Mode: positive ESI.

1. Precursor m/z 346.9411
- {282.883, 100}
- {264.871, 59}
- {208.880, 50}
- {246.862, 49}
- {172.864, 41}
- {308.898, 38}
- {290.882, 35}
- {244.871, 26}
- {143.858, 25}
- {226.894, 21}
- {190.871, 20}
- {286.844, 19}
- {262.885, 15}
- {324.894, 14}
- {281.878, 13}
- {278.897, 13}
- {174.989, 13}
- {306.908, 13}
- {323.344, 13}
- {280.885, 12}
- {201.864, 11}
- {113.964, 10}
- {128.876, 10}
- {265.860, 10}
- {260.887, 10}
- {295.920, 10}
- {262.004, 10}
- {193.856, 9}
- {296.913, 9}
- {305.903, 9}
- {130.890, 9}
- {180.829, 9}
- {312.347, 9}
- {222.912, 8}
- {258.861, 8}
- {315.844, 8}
Reads as inorganic or metal-containing ion. Estimated probability 0.65. It comes off at 899 s.

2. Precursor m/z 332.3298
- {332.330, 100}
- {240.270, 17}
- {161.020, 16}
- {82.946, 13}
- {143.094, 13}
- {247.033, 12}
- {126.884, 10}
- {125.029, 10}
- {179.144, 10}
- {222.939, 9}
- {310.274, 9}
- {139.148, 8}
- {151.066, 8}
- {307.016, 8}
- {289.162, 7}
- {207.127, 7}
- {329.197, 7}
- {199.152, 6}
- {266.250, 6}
Composition C23H42N+; not identified further. This scan alone may not settle the call. It comes off at 478 s.

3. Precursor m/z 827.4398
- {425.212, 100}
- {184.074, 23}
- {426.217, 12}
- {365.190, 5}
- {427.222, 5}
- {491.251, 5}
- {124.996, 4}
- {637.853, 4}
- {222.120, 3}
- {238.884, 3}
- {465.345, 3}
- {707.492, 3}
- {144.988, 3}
Ion formula probably C40H68NaO16+. This scan alone may not settle the call. Estimated probability 0.79. It comes off at 527 s.
Annotated peaks: 365.190 = C27H25O+; 425.212 = C20H34NaO8+

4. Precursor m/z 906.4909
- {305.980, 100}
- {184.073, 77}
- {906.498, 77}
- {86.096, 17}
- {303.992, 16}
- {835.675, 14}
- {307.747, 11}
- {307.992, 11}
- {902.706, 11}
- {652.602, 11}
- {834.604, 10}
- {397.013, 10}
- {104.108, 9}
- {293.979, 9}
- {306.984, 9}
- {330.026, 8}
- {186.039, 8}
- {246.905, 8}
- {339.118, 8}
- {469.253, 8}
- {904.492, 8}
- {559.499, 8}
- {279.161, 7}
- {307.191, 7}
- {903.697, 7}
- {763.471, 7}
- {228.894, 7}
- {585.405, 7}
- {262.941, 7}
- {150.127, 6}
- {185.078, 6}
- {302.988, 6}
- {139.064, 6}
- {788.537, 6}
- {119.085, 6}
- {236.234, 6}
By mass alone: 150.127 C10H16N+, 119.085 C9H11+, 86.096 C5H12N+. It comes off at 759 s.

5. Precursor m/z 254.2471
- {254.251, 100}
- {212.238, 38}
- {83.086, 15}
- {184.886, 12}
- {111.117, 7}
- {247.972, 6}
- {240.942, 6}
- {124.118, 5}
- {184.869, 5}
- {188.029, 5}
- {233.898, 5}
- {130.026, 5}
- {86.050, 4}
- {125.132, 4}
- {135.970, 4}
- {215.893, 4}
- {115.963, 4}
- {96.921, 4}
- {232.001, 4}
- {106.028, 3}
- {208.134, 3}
By mass alone: 125.132 C9H17+, 111.117 C8H15+, 83.086 C6H11+. It comes off at 877 s.

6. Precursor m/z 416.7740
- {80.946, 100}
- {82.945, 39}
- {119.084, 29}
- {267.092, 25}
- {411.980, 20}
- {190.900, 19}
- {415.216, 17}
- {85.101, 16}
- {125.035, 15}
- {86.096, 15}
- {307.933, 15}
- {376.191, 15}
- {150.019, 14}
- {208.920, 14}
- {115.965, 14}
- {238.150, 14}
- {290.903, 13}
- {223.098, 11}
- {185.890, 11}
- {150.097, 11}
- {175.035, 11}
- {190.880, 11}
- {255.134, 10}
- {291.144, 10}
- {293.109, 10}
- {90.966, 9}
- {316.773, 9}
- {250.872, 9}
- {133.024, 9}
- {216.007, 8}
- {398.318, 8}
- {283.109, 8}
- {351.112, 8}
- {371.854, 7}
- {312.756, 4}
By mass alone: 86.096 C5H12N+, 85.101 C6H13+. It comes off at 840 s.

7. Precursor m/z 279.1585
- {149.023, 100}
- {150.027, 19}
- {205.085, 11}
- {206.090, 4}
Tentatively Dibutyl phthalate, CCCCOC(=O)c1ccccc1C(=O)OCCCC or a related isomer (C16H22O4, [M+H]+). Likely class: Benzene and substituted derivatives. This scan alone may not settle the call. Estimated probability 0.52. It comes off at 469 s.
Annotated peaks: 149.023 = C8H5O3+; 205.085 = C12H13O3+ (C4H10O lost)
Ranked candidates for C16H22O4 [M+H]+: 0.23 Dibutyl phthalate, CCCCOC(=O)c1ccccc1C(=O)OCCCC; 0.05 Octyl hydrogen phthalate, CCCCCCCCOC(=O)c1ccccc1C(=O)O; 0.04 Diisobutyl phthalate, CC(C)COC(=O)c1ccccc1C(=O)OCC(C)C; 0.68 not listed

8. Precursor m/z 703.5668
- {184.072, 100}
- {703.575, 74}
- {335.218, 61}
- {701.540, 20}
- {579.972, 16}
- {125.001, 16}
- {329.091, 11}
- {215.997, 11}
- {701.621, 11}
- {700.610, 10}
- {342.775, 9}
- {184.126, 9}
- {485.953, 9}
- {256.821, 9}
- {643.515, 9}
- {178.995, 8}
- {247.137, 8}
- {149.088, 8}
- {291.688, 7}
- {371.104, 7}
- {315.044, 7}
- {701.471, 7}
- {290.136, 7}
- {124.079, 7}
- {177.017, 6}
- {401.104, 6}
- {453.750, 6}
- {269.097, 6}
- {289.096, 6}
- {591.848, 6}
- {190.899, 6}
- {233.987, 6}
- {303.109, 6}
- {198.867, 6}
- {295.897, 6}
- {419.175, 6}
Unknown. It comes off at 848 s.

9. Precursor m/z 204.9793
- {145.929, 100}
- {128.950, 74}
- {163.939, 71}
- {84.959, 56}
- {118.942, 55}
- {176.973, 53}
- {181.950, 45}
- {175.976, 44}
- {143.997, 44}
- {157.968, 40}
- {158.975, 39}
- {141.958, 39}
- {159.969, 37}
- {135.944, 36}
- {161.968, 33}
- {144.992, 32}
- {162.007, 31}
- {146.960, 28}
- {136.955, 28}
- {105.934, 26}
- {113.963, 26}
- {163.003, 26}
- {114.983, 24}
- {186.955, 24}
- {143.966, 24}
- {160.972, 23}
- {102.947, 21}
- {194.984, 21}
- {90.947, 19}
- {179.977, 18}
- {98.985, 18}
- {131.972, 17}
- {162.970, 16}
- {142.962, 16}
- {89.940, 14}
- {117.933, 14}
Reads as inorganic or metal-containing ion. Estimated probability 0.65. It comes off at 901 s.

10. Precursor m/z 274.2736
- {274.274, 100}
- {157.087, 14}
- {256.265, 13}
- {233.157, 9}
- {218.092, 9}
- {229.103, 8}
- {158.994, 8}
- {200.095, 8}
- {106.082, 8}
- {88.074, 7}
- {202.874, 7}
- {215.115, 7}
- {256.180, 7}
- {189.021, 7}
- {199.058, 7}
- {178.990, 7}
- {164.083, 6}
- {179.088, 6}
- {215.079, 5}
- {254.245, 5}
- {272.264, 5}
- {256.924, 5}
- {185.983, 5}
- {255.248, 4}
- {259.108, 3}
Ion formula probably C16H36NO2+. It comes off at 757 s.

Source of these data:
Instrument: maXis 4G
Sample metadata: run type: blank
Title: Nobel twin study blood plasma
Tags: blood, serum, twins, NAFLD, Cirrhosis
